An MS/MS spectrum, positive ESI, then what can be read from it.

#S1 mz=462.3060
88.1119[100] [C5H14N+]
97.0646[79] [C6H9O+]
59.0604[61]
99.0451[52]
123.0807[51] [C8H11O+]
168.0419[46] [C8H8O4+•]
392.3806[41]
Best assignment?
Ion formula probably C23H44NO8+. This ion alone may not settle the call. (p = 0.55) The spectrum may be mixed. Eluted at 1679 s. Collision energy 30.

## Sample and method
MS platform: Thermo Orbitrap ID-X Tribrid
Sample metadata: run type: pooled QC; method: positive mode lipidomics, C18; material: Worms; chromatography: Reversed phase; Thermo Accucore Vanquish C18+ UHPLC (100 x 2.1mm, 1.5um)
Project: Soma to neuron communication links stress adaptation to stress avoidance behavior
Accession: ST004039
